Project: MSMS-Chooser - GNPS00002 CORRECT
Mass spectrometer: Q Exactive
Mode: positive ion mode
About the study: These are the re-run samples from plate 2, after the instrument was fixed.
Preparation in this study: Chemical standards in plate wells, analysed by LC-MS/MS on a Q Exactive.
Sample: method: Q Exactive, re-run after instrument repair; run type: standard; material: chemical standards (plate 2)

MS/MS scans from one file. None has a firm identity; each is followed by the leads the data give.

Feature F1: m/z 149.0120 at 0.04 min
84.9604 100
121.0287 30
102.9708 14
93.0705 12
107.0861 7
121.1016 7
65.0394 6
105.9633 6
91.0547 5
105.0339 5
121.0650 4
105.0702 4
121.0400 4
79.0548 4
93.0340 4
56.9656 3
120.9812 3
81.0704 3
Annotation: Precursor loses C2H6O to 102.9708.

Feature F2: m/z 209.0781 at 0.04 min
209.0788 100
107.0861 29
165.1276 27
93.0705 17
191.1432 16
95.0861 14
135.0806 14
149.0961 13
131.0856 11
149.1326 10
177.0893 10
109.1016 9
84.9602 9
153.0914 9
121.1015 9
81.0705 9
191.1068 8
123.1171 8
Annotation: Ion formula probably C9H14NaO4+. This spectrum alone may not be enough to confirm it.

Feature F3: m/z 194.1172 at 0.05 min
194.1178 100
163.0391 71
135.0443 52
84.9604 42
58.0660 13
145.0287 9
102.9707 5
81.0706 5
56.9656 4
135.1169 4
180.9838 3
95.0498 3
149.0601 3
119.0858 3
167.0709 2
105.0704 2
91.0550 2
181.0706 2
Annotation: Ion C11H16NO2+, likely [M+H]+ of C11H15NO2; structure open.

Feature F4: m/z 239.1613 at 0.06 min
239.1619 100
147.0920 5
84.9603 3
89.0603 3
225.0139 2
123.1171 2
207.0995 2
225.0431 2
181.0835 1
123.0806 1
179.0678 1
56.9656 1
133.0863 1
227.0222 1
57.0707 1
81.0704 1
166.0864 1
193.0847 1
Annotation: Ion formula probably C12H24NaO3+. This spectrum alone may not be enough to confirm it.

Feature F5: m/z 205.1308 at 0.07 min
205.1314 100 C10H18N2NaO+ precursor
178.1204 64 C9H17NNaO+ (loss of HCN)
149.0235 3
196.1310 3
56.9656 2
84.9604 2
187.1234 2
177.0435 2
145.1014 2
159.0919 1
Annotation: Ion formula probably C10H18N2NaO+. This spectrum alone may not be enough to confirm it.

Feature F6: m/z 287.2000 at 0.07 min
287.2007 100 C19H27O2+ precursor
97.0653 100 C6H9O+
109.0652 54 C7H9O+
273.1374 23
255.1267 6
269.1899 5 C19H25O+ (loss of H2O)
123.0808 4 C8H11O+
173.1325 3
83.0498 3
251.1792 3
211.1483 3
81.0707 3
145.1014 2
79.0549 2
109.1016 2
185.1328 2
56.9656 2
Annotation: [M+H]+ of C19H26O2; best candidate, uncertain: 4-Androstene-3,17-dione, CC12CCC3C(CCC4=CC(=O)CCC43C)C1CCC2=O.
Chance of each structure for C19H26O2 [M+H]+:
  0.61 4-Androstene-3,17-dione, CC12CCC3C(CCC4=CC(=O)CCC43C)C1CCC2=O
  0.04 CC1C(=O)CCC2C1CC1C2CCC2=CC(=O)CCC21C
  0.35 something else

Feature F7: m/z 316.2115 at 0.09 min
316.2122 100 C16H30NO5+ precursor
102.0919 91 C5H12NO+
216.1232 57 C10H18NO4+
123.1171 20 C9H15+
176.0919 13 C7H14NO4+
159.0654 11 C7H11O4+
81.0706 7 C6H9+
115.0393 7 C5H7O3+
84.0814 7 C5H10N+
62.0609 5 C2H8NO+
97.0653 4 C6H9O+
128.1072 4 C7H14NO+
85.0654 4 C5H9O+
109.0652 4 C7H9O+
147.0916 3
184.1698 3
57.0707 2
99.0446 2
Annotation: [M+H]+ of C16H29NO5; best candidate, uncertain: COC(=O)CCC(=O)OCCN1C(C)(C)CC(O)CC1(C)C.
Chance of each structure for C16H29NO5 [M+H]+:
  0.61 COC(=O)CCC(=O)OCCN1C(C)(C)CC(O)CC1(C)C
  0.07 C=C(CC(=O)OC)OOCCN1C(C)(C)CC(O)CC1(C)C
  0.05 COC(=O)CCC(=O)OCCN1C(C)(C)CCC(O)C1(C)C
  0.27 something else

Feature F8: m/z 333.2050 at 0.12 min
333.2054 100 C20H29O4+ precursor
109.1016 67 C8H13+
191.1432 64 C13H19O+
147.0918 49
109.0652 41 C7H9O+
97.0653 36 C6H9O+
315.1957 21 C20H27O3+ (loss of H2O)
83.0863 19 C6H11+
107.0860 17 C8H11+
165.1277 16 C11H17O+
95.0860 16 C7H11+
81.0706 15 C6H9+
135.0807 15 C9H11O+
107.0496 15 C7H7O+
123.0807 15 C8H11O+
83.0498 12 C5H7O+
55.0551 12 C4H7+
297.1849 12
Annotation: Ion C20H29O4+, likely [M+H]+ of C20H28O4; structure open.

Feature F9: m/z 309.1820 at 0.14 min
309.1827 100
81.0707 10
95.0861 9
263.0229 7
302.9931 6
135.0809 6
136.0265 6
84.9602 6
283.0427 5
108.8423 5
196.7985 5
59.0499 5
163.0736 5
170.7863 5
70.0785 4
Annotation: The ion is C19H26NaO2+. This ion alone may not settle the call.

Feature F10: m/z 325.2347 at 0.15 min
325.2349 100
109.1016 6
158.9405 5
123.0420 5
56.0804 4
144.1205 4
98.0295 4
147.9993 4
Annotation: Tentatively the lipid MG 14:0 (C17H34O4, [M+Na]+).

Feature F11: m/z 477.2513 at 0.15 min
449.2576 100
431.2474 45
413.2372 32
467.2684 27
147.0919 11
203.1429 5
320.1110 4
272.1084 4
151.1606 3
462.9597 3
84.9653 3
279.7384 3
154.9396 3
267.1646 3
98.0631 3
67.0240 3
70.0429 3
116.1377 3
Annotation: Precursor loses CO to 449.2576, CH2O2 to 431.2474, CH2O2 + H2O to 413.2372. Fragments with one fitting formula: 147.0919 C9H11N2+.

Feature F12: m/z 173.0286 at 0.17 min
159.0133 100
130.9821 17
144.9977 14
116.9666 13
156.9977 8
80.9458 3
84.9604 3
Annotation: Reads as magnesium adduct ion (MgC4H6N4ONa+). A better scan would help confirm this.

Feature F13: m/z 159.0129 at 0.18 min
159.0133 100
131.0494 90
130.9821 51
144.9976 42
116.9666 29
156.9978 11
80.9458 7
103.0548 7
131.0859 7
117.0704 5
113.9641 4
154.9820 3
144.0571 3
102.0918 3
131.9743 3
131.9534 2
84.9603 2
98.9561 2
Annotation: Reads as inorganic or metal-containing ion.

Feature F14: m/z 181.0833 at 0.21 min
163.1483 100
123.0420 99 C5H8NaO2+ (loss of C3H6O)
135.1171 83
107.0860 78 C8H11+ (loss of H3NaO3)
121.1015 76
181.0837 66 C8H14NaO3+ precursor
163.1119 60
83.0862 58 C6H11+ (loss of C2H3NaO3)
95.0861 57 C7H11+ (loss of CH3NaO3)
81.0706 49 C6H9+
93.0705 44 C7H9+ (loss of CH5NaO3)
97.1018 37 C7H13+ (loss of CHNaO3)
69.0707 31 C5H9+
55.0551 28 C4H7+
163.0392 28
145.1013 22
159.0134 21
109.1017 20
Annotation: Ion formula probably C8H14NaO3+. A better scan would help confirm this.
Chance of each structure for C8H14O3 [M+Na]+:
  0.22 1-hydroxypropyl 2-methylbut-2-enoate, CC=C(C)C(=O)OC(O)CC
  0.07 4-hydroxy-4-methylheptane-2,6-dione, CC(=O)CC(C)(O)CC(C)=O
  0.05 1-hydroxypropyl 3-methylbut-2-enoate, CCC(O)OC(=O)C=C(C)C
  0.05 6-hydroxy-6-methylheptane-2,4-dione, CC(=O)CC(=O)CC(C)(C)O
  0.61 something else

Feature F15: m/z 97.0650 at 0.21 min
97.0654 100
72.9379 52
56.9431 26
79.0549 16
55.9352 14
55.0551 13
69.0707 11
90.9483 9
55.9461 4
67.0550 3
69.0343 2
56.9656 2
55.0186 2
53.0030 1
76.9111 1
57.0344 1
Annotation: Precursor loses H2O to 79.0549, CO to 69.0707, C2H2O to 55.0551. Fragments with one fitting formula: 79.0549 C6H7+.

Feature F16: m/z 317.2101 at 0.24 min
317.2105 100 C20H29O3+ precursor
97.0654 91 C6H9O+
109.0652 67 C7H9O+
253.1954 9 C19H25+ (loss of CH2O2 + H2O)
271.2063 8 C19H27O+ (loss of CH2O2)
145.1014 6 C11H13+
299.1988 6
126.1280 6
147.0920 5
81.0704 5 C6H9+
86.0971 4
103.0954 4
84.9604 4
93.0704 4
151.0536 3
54.9335 3
173.8168 3
184.0642 3
Annotation: Ion C20H29O3+, likely [M+H]+ of C20H28O3; structure open.
Chance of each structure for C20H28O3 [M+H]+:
  0.30 CC12CCC(=O)C=C1CCC1C2CCC2(C)C(C(=O)O)CCC12
  0.11 CC12CCCC1C1CCC3=CC(=O)CCC3(C)C1C(C(=O)O)C2
  0.07 Testosterone formate, CC12CCC(=O)C=C1CCC1C2CCC2(C)C(OC=O)CCC12
  0.06 CC12CCC(=O)C=C1CCC1C2CCC2(C)C(O)=C(O)CCC12
  0.05 CC12CCC(=O)C=C1CCC1C3CCCC3(CC(=O)O)CCC12
  0.41 something else

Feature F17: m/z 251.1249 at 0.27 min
251.1256 100 C12H20NaO4+ precursor
193.0843 20 C9H14NaO3+ (loss of C3H6O)
159.0140 9
81.0707 8 C6H9+
222.9439 8
84.9606 7
233.1158 7 C12H18NaO3+ (loss of H2O)
95.0862 6 C7H11+
57.0707 6 C4H9+
200.2414 6
90.0585 6
91.9493 6
51.0240 5 C4H3+
74.9436 5
Annotation: Ion formula probably C12H20NaO4+.
